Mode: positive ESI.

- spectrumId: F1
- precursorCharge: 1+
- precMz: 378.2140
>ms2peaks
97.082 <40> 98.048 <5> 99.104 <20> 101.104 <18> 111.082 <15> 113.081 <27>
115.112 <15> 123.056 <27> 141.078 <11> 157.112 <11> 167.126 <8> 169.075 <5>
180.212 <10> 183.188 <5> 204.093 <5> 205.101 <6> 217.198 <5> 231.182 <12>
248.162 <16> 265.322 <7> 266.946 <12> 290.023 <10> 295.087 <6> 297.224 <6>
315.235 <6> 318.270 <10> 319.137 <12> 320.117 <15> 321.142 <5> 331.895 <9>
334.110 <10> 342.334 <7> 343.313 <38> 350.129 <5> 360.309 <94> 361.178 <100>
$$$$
Best ion formula, uncertain: C17H32NO8+. This scan alone may not settle the call. Much of the strong signal is not assigned to this ion. Eluted at 0.1 min.

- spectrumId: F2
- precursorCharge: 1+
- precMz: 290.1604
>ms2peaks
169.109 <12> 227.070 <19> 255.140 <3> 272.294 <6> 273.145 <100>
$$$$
Composition C13H24NO6+; not identified further. This scan alone may not settle the call. Much of the strong signal is not assigned to this ion. Eluted at 0.2 min.

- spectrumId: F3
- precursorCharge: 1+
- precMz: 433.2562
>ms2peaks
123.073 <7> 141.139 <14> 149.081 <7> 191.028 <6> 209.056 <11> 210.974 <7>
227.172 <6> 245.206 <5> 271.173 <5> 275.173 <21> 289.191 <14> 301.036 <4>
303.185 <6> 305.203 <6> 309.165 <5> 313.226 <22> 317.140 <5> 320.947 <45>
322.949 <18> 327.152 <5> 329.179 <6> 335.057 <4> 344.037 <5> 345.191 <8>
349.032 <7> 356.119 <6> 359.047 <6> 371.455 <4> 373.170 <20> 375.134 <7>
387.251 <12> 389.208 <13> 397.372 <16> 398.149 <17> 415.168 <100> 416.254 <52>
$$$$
Losses from the precursor: CH2O2 to 387.251. Low-mass fragments fit 141.139 C8H17N2+. Eluted at 0.6 min.

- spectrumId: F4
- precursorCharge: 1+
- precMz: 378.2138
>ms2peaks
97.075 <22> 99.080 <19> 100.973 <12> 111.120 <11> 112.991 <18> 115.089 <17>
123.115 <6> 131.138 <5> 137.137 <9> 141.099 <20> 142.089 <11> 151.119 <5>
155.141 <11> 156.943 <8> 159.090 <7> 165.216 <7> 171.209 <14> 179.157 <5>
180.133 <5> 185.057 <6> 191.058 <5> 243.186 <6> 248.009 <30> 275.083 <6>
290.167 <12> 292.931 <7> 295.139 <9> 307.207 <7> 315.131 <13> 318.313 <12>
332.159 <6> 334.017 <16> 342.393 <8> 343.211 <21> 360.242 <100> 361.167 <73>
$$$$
Composition C17H32NO8+; not identified further. This scan alone may not settle the call. Much of the strong signal is not assigned to this ion. Eluted at 0.7 min.

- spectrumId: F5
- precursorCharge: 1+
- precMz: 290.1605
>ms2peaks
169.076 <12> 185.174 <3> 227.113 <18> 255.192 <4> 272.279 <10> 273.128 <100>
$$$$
Composition C13H24NO6+; not identified further. This scan alone may not settle the call. Much of the strong signal is not assigned to this ion. Eluted at 0.8 min.

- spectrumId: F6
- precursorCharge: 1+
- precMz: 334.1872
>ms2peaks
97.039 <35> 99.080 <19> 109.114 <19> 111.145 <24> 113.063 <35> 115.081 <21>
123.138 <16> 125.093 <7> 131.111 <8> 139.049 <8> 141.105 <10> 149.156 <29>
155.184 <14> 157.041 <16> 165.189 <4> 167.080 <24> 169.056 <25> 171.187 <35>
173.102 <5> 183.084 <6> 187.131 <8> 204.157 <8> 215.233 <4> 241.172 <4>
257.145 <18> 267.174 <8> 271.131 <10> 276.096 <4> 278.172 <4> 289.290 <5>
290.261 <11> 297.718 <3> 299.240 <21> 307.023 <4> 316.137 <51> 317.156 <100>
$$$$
Low-mass fragments fit 171.187 C10H23N2+, 97.039 C4H5N2O+. Eluted at 0.9 min.

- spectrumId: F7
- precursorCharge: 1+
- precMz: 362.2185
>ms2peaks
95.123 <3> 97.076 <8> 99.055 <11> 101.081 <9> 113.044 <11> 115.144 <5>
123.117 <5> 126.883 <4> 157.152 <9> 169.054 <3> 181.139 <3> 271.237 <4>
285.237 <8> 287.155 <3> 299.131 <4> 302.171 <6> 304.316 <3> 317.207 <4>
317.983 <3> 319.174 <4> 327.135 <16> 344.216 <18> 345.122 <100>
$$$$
Low-mass fragments fit 123.117 C9H15+, 97.076 C5H9N2+. Eluted at 1.0 min.

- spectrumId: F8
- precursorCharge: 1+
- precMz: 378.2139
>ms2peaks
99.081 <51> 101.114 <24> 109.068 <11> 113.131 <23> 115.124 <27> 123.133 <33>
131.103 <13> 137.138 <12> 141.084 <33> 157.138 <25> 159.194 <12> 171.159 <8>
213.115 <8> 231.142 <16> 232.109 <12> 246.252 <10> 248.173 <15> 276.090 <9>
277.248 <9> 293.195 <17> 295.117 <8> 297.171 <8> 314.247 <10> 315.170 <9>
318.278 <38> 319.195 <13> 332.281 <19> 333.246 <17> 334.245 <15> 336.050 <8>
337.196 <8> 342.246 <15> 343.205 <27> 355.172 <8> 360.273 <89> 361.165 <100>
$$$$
Low-mass fragments fit 115.124 C6H15N2+, 99.081 C6H11O+. Eluted at 1.1 min.

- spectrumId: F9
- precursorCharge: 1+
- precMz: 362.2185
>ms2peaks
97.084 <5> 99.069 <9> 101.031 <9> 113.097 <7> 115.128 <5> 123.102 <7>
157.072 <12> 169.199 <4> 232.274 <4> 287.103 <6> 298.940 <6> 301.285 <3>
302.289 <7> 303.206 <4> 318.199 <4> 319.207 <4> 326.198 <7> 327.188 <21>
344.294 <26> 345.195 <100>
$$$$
Composition C17H32NO7+; not identified further. This scan alone may not settle the call. Eluted at 1.4 min.

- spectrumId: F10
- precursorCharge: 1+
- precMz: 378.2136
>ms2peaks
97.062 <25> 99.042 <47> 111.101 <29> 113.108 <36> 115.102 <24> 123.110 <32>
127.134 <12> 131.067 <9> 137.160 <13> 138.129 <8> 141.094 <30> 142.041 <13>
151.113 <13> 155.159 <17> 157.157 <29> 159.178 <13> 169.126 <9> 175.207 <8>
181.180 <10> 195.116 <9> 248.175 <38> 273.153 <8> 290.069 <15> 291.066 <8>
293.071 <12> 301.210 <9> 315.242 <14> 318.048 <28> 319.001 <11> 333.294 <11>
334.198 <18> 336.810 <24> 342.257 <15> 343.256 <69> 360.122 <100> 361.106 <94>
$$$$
Best ion formula, uncertain: C17H32NO8+. This scan alone may not settle the call. Eluted at 1.5 min.

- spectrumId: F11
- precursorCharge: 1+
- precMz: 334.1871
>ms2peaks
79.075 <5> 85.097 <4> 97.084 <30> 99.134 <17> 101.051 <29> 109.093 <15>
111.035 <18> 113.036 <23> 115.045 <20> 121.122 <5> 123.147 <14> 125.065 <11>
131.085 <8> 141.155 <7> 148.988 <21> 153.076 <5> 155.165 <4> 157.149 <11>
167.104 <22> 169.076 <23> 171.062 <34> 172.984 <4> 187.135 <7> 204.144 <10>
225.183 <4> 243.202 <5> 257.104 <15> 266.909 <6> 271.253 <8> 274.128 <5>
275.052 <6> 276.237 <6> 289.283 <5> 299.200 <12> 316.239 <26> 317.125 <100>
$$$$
Best ion formula, uncertain: C15H28NO7+. This scan alone may not settle the call. Much of the strong signal is not assigned to this ion. Eluted at 1.5 min.

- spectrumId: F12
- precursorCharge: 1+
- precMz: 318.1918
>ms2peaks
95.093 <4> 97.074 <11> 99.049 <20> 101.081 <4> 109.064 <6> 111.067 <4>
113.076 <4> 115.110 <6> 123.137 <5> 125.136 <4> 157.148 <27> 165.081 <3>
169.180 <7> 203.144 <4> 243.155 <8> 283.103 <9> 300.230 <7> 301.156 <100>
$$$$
Composition C15H28NO6+; not identified further. This scan alone may not settle the call. Much of the strong signal is not assigned to this ion. Eluted at 1.6 min.

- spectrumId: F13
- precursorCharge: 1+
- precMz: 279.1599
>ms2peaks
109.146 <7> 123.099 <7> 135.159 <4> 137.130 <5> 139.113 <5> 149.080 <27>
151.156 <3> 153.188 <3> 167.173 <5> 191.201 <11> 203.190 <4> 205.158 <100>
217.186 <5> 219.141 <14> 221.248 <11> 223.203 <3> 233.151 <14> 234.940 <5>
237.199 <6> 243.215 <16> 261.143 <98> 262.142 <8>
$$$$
Composition C16H23O4+; not identified further. This scan alone may not settle the call. Eluted at 1.6 min.

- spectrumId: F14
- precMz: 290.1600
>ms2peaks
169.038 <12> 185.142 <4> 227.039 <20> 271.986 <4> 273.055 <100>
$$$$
Composition C13H24NO6+; not identified further. This scan alone may not settle the call. Much of the strong signal is not assigned to this ion. Eluted at 1.7 min.

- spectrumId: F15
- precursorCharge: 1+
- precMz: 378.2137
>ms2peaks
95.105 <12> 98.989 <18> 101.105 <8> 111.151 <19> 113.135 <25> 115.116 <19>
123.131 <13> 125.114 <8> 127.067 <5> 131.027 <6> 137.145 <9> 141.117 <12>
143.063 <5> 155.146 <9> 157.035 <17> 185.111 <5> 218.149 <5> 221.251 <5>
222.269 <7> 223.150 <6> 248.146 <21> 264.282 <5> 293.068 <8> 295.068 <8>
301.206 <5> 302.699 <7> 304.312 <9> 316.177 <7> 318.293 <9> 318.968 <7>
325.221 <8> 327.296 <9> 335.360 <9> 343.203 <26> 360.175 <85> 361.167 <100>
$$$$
Best ion formula, uncertain: C17H32NO8+. This scan alone may not settle the call. Eluted at 1.9 min.

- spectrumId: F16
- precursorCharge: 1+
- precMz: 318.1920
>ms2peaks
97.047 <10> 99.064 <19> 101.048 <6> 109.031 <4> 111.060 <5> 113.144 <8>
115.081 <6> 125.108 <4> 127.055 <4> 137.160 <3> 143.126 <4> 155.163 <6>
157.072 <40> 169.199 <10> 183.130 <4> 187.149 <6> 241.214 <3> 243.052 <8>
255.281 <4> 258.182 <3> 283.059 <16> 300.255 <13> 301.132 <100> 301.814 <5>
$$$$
Composition C15H28NO6+; not identified further. This scan alone may not settle the call. Much of the strong signal is not assigned to this ion. Eluted at 2.0 min.

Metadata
Instrument: LTQ Velos ETD
Preparation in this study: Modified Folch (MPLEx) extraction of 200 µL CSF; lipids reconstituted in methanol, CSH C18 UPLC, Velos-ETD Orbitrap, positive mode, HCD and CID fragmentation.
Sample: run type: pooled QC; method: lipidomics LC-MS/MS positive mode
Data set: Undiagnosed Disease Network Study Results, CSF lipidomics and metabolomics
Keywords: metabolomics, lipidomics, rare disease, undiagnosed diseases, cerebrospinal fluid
